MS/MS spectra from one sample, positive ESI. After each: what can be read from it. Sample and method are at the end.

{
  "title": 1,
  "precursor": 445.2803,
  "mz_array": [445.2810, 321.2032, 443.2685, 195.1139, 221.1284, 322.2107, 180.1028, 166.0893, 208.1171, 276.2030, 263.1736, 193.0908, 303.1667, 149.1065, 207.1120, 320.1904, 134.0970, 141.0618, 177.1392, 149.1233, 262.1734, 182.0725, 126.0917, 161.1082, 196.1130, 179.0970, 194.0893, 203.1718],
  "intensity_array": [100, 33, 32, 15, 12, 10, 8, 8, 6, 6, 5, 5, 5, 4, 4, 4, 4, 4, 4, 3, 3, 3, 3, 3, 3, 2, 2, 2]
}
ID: Small ions: 134.0970 C9H12N+, 126.0917 C7H12NO+. No formula scored well. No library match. RT 3.0 min.

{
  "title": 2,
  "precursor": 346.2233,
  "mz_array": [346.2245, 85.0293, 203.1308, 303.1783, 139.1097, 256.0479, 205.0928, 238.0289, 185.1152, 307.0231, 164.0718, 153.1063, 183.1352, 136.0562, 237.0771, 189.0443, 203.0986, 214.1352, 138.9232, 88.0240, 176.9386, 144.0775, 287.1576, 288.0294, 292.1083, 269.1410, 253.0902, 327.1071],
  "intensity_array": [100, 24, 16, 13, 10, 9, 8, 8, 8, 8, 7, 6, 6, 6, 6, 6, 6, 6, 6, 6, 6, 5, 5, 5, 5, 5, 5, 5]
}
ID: Ion formula probably C17H32NO6+. A better scan would help confirm this. RT 3.0 min.

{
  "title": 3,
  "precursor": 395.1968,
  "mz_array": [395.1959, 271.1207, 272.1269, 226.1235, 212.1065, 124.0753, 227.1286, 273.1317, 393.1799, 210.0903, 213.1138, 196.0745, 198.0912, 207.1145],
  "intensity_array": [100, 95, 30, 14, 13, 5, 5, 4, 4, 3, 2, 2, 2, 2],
  "ion": ["C23H27N2O4+ (precursor)", "C16H17NO3+•", "", "C15H16NO+", "C14H14NO+", "C7H10NO+", "", "", "", "", "", "", "", ""]
}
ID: C23H27N2O4+; most likely C23H26N2O4 as [M+H]+. No structure assigned. A better scan would help confirm this. RT 3.0 min.

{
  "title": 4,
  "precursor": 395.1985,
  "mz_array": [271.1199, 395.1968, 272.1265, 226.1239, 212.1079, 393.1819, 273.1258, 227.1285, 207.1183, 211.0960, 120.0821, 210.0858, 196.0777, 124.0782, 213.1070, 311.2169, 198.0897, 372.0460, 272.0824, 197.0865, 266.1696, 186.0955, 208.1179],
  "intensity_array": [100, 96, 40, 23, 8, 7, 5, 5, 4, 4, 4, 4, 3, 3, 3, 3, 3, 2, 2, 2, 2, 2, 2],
  "ion": ["C16H17NO3+•", "C23H27N2O4+ (precursor)", "", "", "C14H14NO+", "", "", "", "", "C11H15O4+", "", "", "", "", "", "", "", "", "", "", "", "", ""]
}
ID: Ion formula probably C23H27N2O4+. A better scan would help confirm this. RT 3.0 min.

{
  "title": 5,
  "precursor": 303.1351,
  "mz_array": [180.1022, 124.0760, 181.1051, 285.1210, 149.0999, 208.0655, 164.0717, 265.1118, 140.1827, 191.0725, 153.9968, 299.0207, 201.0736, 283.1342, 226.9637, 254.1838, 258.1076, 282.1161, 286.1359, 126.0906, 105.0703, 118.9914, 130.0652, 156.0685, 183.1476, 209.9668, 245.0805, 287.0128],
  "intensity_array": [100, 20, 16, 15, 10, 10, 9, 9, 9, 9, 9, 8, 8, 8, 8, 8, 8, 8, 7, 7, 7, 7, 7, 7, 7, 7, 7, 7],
  "ion": ["C10H14NO2+", "C7H10NO+", "", "", "", "", "C9H10NO2+", "", "", "", "", "", "", "", "", "", "", "", "", "C7H12NO+", "C8H9+", "", "C9H8N+", "", "", "", "C14H13O4+", ""]
}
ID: Ion formula probably C16H19N2O4+. A better scan would help confirm this. RT 3.0 min.

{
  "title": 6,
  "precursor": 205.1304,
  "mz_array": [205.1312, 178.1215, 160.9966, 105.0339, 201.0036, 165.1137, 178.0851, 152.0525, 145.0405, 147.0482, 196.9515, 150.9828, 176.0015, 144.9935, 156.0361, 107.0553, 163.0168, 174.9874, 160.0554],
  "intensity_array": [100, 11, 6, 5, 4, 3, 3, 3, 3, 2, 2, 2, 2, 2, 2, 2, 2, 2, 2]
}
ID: Ion formula probably C10H18N2NaO+. A better scan would help confirm this. RT 3.0 min.

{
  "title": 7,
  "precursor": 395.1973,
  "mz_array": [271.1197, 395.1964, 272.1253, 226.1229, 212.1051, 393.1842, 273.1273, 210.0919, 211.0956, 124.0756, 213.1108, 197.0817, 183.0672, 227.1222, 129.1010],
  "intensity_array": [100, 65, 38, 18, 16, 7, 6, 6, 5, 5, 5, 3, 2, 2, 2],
  "ion": ["C16H17NO3+•", "C23H27N2O4+ (precursor)", "", "C15H16NO+", "C11H16O4+•", "", "", "C14H12NO+", "C11H15O4+", "C7H10NO+", "", "", "", "", ""]
}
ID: Ion formula probably C23H27N2O4+. A better scan would help confirm this. RT 3.0 min.

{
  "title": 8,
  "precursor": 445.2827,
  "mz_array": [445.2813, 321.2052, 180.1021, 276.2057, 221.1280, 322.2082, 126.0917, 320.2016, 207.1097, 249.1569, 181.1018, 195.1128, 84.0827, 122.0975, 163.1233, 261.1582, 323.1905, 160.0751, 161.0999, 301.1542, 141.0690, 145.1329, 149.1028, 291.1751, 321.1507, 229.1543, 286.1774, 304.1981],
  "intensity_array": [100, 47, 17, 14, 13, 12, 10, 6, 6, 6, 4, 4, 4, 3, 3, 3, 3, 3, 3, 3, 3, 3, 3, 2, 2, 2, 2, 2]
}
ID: Small ions: 163.1233 C10H15N2+, 126.0917 C7H12NO+. No formula scored well. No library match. RT 3.0 min.

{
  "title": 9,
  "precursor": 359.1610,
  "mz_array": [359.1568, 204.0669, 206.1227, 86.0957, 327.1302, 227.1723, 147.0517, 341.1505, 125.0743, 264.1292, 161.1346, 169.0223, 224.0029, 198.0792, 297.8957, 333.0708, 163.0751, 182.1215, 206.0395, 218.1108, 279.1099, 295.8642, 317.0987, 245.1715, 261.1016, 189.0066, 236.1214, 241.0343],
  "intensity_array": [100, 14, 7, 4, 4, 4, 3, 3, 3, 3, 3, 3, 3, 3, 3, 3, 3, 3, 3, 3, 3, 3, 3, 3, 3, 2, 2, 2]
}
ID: Precursor loses H2O to 341.1505. Small ions: 86.0957 C5H12N+. No formula scored well. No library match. RT 3.1 min.

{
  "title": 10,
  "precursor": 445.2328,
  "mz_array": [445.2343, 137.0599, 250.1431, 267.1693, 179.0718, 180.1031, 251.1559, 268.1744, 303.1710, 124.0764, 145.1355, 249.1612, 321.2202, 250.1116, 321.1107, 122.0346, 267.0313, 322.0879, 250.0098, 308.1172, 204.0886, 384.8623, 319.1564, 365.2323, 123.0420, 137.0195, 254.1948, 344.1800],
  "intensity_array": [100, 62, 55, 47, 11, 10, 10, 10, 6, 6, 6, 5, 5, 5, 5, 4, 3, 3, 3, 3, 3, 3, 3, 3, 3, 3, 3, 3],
  "ion": ["C24H33N2O6+ (precursor)", "C8H9O2+ (*Cc1ccc(O)c(OC)c1)", "C14H20NO3+ (*CCCCNC(=O)CCc1ccc(O)c(OC)c1)", "C14H23N2O3+ (*NCCCCNC(=O)CCc1ccc(O)c(OC)c1)", "", "", "", "", "C17H23N2O3+", "C7H10NO+", "", "", "C23H29O+", "", "", "", "", "", "", "", "", "", "", "", "", "C2H5N2O5+", "", ""]
}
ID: Likely JBIR-94, COc1cc(CCC(=O)NCCCCNC(=O)CCc2ccc(O)c(OC)c2)ccc1O (C24H32N2O6, [M+H]+). RT 3.1 min.
Ranked candidates for C24H32N2O6 [M+H]+: JBIR-94, COc1cc(CCC(=O)NCCCCNC(=O)CCc2ccc(O)c(OC)c2)ccc1O 72% | none of these 28%

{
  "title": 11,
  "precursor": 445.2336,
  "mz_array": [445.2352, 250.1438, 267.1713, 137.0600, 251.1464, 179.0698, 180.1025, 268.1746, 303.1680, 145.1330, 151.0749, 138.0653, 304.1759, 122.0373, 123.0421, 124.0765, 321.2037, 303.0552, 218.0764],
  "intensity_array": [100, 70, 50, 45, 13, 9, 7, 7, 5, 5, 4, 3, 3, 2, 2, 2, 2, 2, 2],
  "ion": ["C24H33N2O6+ (precursor)", "C14H20NO3+", "C14H23N2O3+", "C8H9O2+", "", "C10H11O3+", "C10H14NO2+", "", "", "C7H17N2O+", "C9H11O2+", "", "C14H26NO6+", "", "", "", "", "", ""]
}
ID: Tentatively JBIR-94, COc1cc(CCC(=O)NCCCCNC(=O)CCc2ccc(O)c(OC)c2)ccc1O (C24H32N2O6, [M+H]+). Class: Phenols. RT 3.1 min.
Ranked candidates for C24H32N2O6 [M+H]+: JBIR-94, COc1cc(CCC(=O)NCCCCNC(=O)CCc2ccc(O)c(OC)c2)ccc1O 65% | none of these 35%

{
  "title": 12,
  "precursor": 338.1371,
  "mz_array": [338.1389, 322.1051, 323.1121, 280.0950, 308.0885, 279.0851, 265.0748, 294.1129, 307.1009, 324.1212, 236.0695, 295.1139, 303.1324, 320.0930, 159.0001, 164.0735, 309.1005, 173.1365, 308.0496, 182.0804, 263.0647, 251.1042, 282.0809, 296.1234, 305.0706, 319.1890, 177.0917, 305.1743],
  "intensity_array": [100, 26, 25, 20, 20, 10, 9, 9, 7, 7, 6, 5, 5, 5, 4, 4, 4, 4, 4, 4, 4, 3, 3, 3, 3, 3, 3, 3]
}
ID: Formula candidates: C13H25NO7P+, score 0.31. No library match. RT 3.2 min.

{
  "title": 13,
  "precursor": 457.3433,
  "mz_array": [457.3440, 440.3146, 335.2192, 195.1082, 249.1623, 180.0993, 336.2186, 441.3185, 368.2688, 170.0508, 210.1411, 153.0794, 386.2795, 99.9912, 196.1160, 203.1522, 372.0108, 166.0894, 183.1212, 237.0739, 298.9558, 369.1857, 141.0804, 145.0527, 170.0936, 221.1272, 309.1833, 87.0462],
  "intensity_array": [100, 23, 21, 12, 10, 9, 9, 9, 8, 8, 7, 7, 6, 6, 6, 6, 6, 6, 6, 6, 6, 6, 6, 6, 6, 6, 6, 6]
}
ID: Ion formula probably C28H45N2O3+. RT 3.2 min.

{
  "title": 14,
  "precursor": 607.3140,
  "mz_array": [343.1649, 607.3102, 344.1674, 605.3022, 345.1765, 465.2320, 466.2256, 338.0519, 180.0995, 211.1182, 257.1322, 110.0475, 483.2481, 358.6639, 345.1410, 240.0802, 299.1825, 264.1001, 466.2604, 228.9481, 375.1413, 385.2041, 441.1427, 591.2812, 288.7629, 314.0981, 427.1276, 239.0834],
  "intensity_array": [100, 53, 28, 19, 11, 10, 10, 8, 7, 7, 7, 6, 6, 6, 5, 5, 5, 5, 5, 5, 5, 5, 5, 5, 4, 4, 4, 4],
  "ion": ["C19H23N2O4+", "C33H43N4O7+ (precursor)", "", "", "C14H25N4O6+", "C31H31NO3+•", "C30H30N2O3+•", "", "", "", "C20H17+", "", "C27H35N2O6+", "", "C13H21N4O7+", "C18H10N+", "C11H27N2O7+", "", "C28H36NO5+", "", "", "", "C21H21N4O7+", "C32H39N4O7+", "", "", "", ""]
}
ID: Ion formula probably C33H43N4O7+. RT 3.2 min.

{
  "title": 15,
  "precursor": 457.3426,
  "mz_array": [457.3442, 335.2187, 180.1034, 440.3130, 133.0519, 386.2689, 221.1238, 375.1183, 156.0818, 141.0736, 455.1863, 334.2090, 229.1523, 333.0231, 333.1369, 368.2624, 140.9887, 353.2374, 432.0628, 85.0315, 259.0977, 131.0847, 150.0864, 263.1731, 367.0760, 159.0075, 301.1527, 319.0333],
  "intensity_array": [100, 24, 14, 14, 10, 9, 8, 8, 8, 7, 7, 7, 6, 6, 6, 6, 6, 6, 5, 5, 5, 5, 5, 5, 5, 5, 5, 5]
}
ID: Ion formula probably C28H45N2O3+. A better scan would help confirm this. RT 3.2 min.

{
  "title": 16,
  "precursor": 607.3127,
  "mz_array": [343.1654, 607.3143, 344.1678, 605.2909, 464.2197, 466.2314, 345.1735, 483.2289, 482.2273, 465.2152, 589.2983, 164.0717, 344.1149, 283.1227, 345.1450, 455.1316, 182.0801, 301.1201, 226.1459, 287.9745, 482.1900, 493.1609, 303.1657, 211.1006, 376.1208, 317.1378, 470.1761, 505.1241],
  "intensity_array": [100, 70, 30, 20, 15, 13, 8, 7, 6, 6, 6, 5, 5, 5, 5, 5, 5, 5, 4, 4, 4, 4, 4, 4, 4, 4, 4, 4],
  "ion": ["C19H23N2O4+", "C33H43N4O7+ (precursor)", "", "", "", "", "", "C30H31N2O4+", "C26H32N3O6+", "", "", "C9H10NO2+", "", "C20H15N2+", "C18H21N2O5+", "", "", "", "", "", "", "", "C12H23N4O5+", "", "", "", "", ""]
}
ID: Ion formula probably C33H43N4O7+. Class: Tetrapyrroles and derivatives. RT 3.2 min.

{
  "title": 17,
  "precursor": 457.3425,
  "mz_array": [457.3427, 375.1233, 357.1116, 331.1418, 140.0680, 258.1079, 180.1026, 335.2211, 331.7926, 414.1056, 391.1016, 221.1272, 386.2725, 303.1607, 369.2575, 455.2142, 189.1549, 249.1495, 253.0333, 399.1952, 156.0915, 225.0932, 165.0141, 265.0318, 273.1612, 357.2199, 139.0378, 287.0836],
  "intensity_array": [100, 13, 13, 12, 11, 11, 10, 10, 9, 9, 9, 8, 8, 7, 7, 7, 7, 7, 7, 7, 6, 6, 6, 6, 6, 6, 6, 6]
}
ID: Ion formula probably C28H45N2O3+. A better scan would help confirm this. RT 3.2 min.

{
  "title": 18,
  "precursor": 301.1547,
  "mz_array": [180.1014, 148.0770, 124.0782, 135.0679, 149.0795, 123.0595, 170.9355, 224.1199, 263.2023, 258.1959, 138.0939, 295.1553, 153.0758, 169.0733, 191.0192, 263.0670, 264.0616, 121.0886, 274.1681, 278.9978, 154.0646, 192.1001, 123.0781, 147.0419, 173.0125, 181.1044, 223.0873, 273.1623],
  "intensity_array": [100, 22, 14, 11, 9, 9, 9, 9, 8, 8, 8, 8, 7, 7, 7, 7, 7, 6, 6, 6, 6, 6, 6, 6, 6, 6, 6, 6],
  "ion": ["C10H14NO2+", "", "", "C8H9NO+•", "", "", "", "", "", "", "", "", "", "", "", "", "", "", "", "", "C11H8N+", "", "", "", "", "", "C14H11N2O+", ""]
}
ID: C17H21N2O3+; most likely C17H20N2O3 as [M+H]+. No structure assigned. Class: Carboxylic acids and derivatives. RT 3.3 min.

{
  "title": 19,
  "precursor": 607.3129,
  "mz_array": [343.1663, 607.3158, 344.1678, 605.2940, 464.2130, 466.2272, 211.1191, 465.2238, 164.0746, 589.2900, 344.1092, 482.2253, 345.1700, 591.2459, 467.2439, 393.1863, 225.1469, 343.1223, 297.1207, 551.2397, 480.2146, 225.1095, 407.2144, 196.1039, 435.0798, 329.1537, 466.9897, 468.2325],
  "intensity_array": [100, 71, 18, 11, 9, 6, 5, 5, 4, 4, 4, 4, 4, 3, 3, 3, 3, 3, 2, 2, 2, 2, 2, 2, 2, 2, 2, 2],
  "ion": ["C19H23N2O4+", "C33H43N4O7+ (precursor)", "", "", "", "", "C9H15N4O2+", "", "", "", "", "", "", "", "", "", "", "", "", "", "", "", "", "", "", "", "", ""]
}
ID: Ion formula probably C33H43N4O7+. RT 3.3 min.

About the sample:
Organism or sample type: Homo sapiens
Mass spectrometer: impact
Time: day 6
Clinical group: healthy
Material: feces
Method: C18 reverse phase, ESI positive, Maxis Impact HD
Extract: ethanol-water (9:1)
Dataset: Malawi Legume Study
Keywords: Stool, metabolomics
